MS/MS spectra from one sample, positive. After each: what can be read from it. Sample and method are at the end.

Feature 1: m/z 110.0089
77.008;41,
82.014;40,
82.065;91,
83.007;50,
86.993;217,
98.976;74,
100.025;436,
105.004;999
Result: Reads as magnesium adduct ion (MgC3H4NO2+). Confidence 0.96. Retention 1.1 min.

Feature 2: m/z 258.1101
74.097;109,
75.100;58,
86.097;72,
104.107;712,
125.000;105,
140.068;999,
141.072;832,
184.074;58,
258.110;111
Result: Ion formula C8H21NO6P+; adduct and structure open. Some main peaks are unassigned, so the spectrum may be mixed. Retention 1.1 min.

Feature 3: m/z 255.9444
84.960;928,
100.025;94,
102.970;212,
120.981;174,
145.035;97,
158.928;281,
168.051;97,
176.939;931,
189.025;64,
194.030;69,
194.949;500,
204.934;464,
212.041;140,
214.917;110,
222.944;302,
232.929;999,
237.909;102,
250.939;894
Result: Reads as inorganic or metal-containing ion. Confidence 0.80. Retention 1.0 min.

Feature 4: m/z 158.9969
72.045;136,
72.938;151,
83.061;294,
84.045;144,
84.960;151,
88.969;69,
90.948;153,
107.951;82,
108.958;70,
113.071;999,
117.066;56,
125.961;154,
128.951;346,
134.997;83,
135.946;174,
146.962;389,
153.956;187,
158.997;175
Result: Reads as inorganic or metal-containing ion. This scan alone may not settle the call. Confidence 0.78. Retention 1.1 min.

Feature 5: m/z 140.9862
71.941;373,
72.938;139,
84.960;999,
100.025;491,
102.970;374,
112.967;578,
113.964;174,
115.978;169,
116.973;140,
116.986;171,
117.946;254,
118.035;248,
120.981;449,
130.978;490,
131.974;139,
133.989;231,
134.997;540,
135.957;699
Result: Reads as inorganic or metal-containing ion. Confidence 0.80. Retention 1.0 min.

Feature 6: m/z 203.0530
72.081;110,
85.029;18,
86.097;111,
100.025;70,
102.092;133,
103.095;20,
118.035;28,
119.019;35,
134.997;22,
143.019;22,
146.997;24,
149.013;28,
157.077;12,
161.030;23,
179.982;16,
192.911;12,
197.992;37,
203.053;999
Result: Small ions: 157.077 C10H9N2+. No formula scored well. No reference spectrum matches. Retention 1.3 min.

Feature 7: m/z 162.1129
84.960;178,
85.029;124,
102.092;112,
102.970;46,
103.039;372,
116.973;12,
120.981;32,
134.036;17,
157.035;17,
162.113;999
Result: Ion formula C7H16NO3+; adduct and structure open. This scan alone may not settle the call. Confidence 0.97. Retention 1.0 min.
Assigned peaks: m/z 162.113 C7H16NO3+ precursor; m/z 103.039 C4H7O3+ (C3H9N lost); m/z 102.092 C5H12NO+ (C2H4O2 lost); m/z 85.029 C4H5O2+ (C3H11NO lost)

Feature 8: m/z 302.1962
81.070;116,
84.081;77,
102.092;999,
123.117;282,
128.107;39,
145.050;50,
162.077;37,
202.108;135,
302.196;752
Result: [M+H]+ of C15H27NO5; best candidate, uncertain: CC1(C)CC(OC(=O)CCC(=O)O)CC(C)(C)N1CCO. Confidence 0.64. Retention 1.2 min.
Assigned peaks: m/z 302.196 C15H28NO5+ precursor; m/z 202.108 C9H16NO4+ (C6H12O lost); m/z 145.050 C6H9O4+ (C9H19NO lost); m/z 123.117 C9H15+ (C6H13NO5 lost); m/z 102.092 C5H12NO+; m/z 84.081 C5H10N+; m/z 81.070 C6H9+
Chance of each structure for C15H27NO5 [M+H]+: 0.64 CC1(C)CC(OC(=O)CCC(=O)O)CC(C)(C)N1CCO; 0.05 CC1(C)CC(O)CC(C)(C)N1CCOC(=O)CCC(=O)O; 0.04 CCON1C(C)(C)CC(OC(=O)CCC(=O)O)CC1(C)C; 0.03 CC(O)N1C(C)(C)CC(OC(=O)CCC(=O)O)CC1(C)C; 0.24 something else

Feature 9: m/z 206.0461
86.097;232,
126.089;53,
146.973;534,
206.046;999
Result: [M+Na]+ of C5H13NO4S, probably choline sulfate, C[N+](C)(C)CCOS(=O)(=O)[O-]. Likely class: Organic sulfuric acids and derivatives. Confidence 0.80. Retention 1.2 min.
Assigned peaks: m/z 206.046 C5H13NNaO4S+ precursor; m/z 146.973 C2H4NaO4S+ (C3H9N lost); m/z 126.089 C5H13NNaO+ from *OCC[N+](C)(C)C; m/z 86.097 C5H12N+ (HNaO4S lost)
Chance of each structure for C5H13NO4S [M+Na]+: 0.80 choline sulfate, C[N+](C)(C)CCOS(=O)(=O)[O-]; 0.20 something else

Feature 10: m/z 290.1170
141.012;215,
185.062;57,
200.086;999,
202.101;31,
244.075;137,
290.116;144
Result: Mass differences fit C2H6O to 244.075. Tentative formulas, best first: C11H20N3O4S+, score 0.73. If right, neutral C11H19N3O4S, [M+H]+. Assuming C11H20N3O4S+: fragment formulas: 244.075 C9H14N3O3S+, 200.086 C8H14N3OS+, 141.012 C5H5N2OS+. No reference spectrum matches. Retention 1.3 min.

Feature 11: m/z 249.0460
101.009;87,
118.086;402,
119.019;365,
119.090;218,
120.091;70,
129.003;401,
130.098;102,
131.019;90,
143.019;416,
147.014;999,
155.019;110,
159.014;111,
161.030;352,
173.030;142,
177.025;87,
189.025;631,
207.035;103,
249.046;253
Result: Mass differences fit C2H2O to 207.035, C2H4O2 to 189.025. No formula scored well. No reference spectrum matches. Retention 1.1 min.

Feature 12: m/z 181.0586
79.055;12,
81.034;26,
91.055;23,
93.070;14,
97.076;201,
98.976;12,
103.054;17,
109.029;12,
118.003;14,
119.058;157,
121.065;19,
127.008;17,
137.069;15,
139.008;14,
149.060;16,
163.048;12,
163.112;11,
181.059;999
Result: Ion formula probably C6H10N2NaO3+. Confidence 0.66. Retention 1.1 min.
Assigned peaks: m/z 181.059 C6H10N2NaO3+ precursor; m/z 163.048 C6H8N2NaO2+ (H2O lost); m/z 137.069 C5H10N2NaO+ (CO2 lost); m/z 119.058 C5H8N2Na+ (CH2O3 lost); m/z 109.029 C6H5O2+ (H5N2NaO lost); m/z 97.076 C5H9N2+ (CHNaO3 lost); m/z 81.034 C5H5O+ (CH5N2NaO2 lost); m/z 79.055 C6H7+ (H3N2NaO3 lost)
Chance of each structure for C6H10N2O3 [M+Na]+: 0.24 5-hydroxyectoine, CC1=NC(C(=O)O)C(O)CN1; 0.05 3-hydroxy-5-imino-1-methylpyrrolidine-2-carboxylic acid, CN1C(=N)CC(O)C1C(=O)O; 0.04 CC1=NCCC(OC(=O)O)N1; 0.67 something else

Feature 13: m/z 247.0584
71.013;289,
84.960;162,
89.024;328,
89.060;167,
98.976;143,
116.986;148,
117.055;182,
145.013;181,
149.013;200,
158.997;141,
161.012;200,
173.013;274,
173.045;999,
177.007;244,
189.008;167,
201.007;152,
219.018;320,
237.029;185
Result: Small ions: 117.055 C5H9O3+, 89.060 C4H9O2+, 89.024 C3H5O3+, 71.013 C3H3O2+. No formula scored well. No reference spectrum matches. Retention 1.4 min.

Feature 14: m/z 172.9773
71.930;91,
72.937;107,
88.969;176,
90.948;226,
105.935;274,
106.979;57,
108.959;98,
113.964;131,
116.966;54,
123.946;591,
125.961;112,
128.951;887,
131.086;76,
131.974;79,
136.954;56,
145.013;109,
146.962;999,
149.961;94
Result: Reads as inorganic or metal-containing ion. Confidence 0.80. Retention 1.3 min.

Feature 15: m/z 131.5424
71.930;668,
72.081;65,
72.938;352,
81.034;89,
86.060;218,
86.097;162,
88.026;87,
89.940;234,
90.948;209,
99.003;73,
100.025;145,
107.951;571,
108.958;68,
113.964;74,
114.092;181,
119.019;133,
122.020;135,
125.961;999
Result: No formula scored well. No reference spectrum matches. Retention 1.1 min.

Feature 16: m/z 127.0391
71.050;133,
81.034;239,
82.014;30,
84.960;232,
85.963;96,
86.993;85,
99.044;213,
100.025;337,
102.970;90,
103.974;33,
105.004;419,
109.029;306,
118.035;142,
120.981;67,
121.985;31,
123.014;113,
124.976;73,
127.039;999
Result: Ion formula probably C6H7O3+. Retention 1.0 min.

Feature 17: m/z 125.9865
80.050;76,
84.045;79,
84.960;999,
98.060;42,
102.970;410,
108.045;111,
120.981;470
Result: Reads as calcium adduct ion (CaC3H4NO2+). Confidence 0.65. Retention 1.3 min.

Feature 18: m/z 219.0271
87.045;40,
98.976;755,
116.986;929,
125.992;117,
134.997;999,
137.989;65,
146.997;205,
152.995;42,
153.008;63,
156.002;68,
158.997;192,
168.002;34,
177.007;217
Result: Reads as calcium adduct ion (CaC3H12N2O5Na+). Confidence 0.51. Retention 1.1 min.

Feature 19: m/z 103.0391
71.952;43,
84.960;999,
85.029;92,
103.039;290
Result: Ion C4H7O3+, likely [M+H]+ of C4H6O3; structure open. Some main peaks are unassigned, so the spectrum may be mixed. Retention 1.0 min.

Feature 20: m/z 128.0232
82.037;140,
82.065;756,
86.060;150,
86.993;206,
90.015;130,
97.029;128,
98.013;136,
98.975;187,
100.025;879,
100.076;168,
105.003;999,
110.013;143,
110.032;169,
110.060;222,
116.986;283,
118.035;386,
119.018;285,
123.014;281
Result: Mass differences fit H2O to 110.013, CH2O to 98.013. No formula scored well. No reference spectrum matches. Retention 1.1 min.

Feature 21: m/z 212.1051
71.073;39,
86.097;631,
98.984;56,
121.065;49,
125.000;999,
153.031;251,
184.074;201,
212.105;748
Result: [M]+ of C7H19NO4P, probably 2-[ethoxy(hydroxy)phosphoryl]oxyethyl-trimethylazanium, CCOP(=O)(O)OCC[N+](C)(C)C. Confidence 0.78. Retention 1.2 min.
Assigned peaks: m/z 212.105 C7H19NO4P+ precursor; m/z 184.074 C5H15NO4P+ phosphocholine head group; m/z 153.031 C4H10O4P+ from *CCOP(=O)(O)OCC; m/z 125.000 C2H6O4P+ (C5H13N lost); m/z 98.984 H4O4P+ (C7H15N lost); m/z 86.097 C5H12N+ (C2H7O4P lost)
Chance of each structure for C7H19NO4P [M]+: 0.78 2-[ethoxy(hydroxy)phosphoryl]oxyethyl-trimethylazanium, CCOP(=O)(O)OCC[N+](C)(C)C; 0.22 something else

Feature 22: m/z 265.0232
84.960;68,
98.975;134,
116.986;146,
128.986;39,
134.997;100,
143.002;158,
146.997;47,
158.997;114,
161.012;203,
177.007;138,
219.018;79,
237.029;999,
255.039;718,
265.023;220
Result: Reads as calcium adduct ion (CaC7H13O8+). Confidence 0.94. Retention 1.1 min.

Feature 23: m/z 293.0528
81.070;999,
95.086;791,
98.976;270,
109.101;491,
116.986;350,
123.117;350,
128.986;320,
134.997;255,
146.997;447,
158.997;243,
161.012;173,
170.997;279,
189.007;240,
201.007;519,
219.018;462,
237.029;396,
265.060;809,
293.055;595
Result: Reads as metal adduct ion. Confidence 0.59. Retention 1.3 min.

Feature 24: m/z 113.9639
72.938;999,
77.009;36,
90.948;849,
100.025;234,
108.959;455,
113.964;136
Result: Reads as iron adduct ion (FeC2H4NO+). Confidence 0.97. Retention 1.3 min.

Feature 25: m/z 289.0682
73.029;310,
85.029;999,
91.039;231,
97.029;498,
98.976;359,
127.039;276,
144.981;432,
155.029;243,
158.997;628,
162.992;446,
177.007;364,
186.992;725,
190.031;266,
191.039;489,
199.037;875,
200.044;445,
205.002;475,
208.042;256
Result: Small ions: 127.039 C6H7O3+, 97.029 C5H5O2+, 91.039 C3H7O3+, 85.029 C4H5O2+, 73.029 C3H5O2+. No formula scored well. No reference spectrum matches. Retention 1.1 min.

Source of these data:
Organism or sample type: Solanum lycopersicum
MS platform: Q Exactive
Preparation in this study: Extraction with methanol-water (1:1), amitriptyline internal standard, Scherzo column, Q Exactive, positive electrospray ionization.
Sample metadata: method: Scherzo column, positive ESI, Q Exactive; material: Surface; extract: moist swab (50% ethanol)
Title: Tomato Endophyte Positive Mode
